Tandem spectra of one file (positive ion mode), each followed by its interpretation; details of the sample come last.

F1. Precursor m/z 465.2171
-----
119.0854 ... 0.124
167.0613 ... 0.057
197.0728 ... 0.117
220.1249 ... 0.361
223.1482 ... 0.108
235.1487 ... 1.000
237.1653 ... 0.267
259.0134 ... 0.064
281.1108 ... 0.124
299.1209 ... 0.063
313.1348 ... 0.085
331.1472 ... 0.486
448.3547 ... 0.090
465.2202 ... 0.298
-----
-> Fragments with one fitting formula: 119.0854 C9H11+. Retention 1.9 min.

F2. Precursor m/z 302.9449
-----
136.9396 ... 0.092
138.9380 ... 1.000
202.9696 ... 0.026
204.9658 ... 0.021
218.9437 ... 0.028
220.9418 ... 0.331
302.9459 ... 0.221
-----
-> Reads as inorganic or metal-containing ion. Estimated probability 0.80. Retention 0.4 min.

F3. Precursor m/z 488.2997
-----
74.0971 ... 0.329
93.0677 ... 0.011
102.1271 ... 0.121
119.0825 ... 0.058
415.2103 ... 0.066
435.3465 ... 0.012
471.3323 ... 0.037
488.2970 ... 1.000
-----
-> Fragments with one fitting formula: 102.1271 C6H16N+, 74.0971 C4H12N+. Retention 0.6 min.

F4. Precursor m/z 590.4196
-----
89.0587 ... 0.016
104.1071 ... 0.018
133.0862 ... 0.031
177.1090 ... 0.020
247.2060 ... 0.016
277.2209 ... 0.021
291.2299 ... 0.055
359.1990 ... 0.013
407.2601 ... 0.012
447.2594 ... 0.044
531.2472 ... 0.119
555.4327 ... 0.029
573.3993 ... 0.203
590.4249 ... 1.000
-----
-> Fragments with one fitting formula: 133.0862 C6H13O3+, 104.1071 C5H14NO+, 89.0587 C4H9O2+. Often a marker: 133.0862 (polyethylene glycol unit); isomers are possible. Retention 1.5 min.

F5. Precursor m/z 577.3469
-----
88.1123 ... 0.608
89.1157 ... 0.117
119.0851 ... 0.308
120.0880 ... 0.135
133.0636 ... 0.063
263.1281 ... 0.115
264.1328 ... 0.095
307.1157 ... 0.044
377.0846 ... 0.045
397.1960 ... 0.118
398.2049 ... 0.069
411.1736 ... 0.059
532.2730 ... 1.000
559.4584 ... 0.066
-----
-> Fragments with one fitting formula: 119.0851 C9H11+, 88.1123 C5H14N+. Retention 2.1 min.

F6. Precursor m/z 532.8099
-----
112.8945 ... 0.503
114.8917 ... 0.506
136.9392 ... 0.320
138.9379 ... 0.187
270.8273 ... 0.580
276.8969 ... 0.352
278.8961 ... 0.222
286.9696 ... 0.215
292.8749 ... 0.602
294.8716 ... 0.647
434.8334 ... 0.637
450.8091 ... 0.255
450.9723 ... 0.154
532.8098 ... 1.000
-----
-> Reads as inorganic or metal-containing ion. Estimated probability 0.80. Retention 0.4 min.

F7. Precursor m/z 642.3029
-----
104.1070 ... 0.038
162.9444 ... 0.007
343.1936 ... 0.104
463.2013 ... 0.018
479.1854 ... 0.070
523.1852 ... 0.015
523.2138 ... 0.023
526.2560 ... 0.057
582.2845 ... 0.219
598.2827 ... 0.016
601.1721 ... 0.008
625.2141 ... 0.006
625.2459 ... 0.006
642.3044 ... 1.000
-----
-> Mass differences fit C2H4O2 to 582.2845. Fragments with one fitting formula: 104.1070 C5H14NO+. Often a marker: 104.1070 (choline); isomers are possible. Retention 1.4 min.

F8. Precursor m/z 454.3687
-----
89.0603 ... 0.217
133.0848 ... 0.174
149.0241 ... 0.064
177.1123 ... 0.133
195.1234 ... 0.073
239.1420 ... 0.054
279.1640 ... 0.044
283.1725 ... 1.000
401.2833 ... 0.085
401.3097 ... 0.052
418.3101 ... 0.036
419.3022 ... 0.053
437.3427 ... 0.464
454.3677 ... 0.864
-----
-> Mass differences fit NH3 to 437.3427. Fragments with one fitting formula: 89.0603 C4H9O2+. Often a marker: 89.0603 (polyethylene glycol unit); isomers are possible. Retention 1.3 min.

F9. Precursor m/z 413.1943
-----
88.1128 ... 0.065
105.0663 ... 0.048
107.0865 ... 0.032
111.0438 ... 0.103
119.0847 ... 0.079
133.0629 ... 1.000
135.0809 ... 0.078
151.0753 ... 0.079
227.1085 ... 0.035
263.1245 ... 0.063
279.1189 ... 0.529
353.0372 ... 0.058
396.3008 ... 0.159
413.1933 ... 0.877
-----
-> Fragments with one fitting formula: 135.0809 C9H11O+, 119.0847 C9H11+, 88.1128 C5H14N+. Retention 0.8 min.

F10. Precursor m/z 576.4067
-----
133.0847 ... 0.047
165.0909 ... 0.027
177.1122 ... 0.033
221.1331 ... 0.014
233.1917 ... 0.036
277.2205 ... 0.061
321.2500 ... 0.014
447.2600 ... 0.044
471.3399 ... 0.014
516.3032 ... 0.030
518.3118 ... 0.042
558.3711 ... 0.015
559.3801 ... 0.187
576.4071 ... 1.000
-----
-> The ion is C30H58NO9+. A better scan would help confirm this. Retention 1.2 min.

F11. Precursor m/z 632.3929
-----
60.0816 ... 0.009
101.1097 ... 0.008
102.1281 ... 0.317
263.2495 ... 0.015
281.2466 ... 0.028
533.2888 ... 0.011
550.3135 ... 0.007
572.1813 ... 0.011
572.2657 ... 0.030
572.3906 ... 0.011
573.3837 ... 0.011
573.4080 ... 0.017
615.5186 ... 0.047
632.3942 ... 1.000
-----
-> Fragments with one fitting formula: 102.1281 C6H16N+. Ranked ion formulas (unconfirmed): C39H54NO6+ (score 0.23, explains 59%). Retention 2.2 min.

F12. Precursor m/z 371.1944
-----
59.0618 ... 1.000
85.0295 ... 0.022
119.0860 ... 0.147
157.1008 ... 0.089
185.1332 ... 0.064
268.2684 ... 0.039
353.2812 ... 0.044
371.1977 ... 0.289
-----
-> Fragments with one fitting formula: 157.1008 C12H13+, 119.0860 C9H11+. Retention 1.1 min.

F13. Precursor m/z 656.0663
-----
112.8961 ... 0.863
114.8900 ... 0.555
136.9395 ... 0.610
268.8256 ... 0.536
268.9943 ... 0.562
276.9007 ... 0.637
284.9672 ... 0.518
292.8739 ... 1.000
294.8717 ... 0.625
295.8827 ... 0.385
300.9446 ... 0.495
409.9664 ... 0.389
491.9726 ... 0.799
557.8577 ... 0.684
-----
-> Reads as inorganic or metal-containing ion. Estimated probability 0.65. Retention 0.4 min.

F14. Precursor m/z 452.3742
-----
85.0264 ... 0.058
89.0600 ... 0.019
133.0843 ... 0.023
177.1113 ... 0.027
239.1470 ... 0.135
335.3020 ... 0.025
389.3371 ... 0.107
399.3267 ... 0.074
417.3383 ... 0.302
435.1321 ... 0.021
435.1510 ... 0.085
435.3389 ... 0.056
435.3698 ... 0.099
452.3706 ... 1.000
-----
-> Mass differences fit H2O + NH3 to 417.3383. Fragments with one fitting formula: 89.0600 C4H9O2+. Retention 2.1 min.

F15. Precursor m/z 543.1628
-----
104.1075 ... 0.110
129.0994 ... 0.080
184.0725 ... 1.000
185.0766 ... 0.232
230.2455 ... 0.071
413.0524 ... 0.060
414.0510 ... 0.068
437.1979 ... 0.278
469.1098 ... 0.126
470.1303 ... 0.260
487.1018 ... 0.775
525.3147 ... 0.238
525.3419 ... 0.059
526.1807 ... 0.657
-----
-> Mass differences fit C4H8 to 487.1018. Fragments with one fitting formula: 104.1075 C5H14NO+. Retention 1.0 min.

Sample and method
Method: positive mode
Run type: pooled QC
Data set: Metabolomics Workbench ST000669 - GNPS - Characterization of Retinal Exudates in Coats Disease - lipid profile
Keywords: Metabolomics Workbench, ST000669, MS analysis
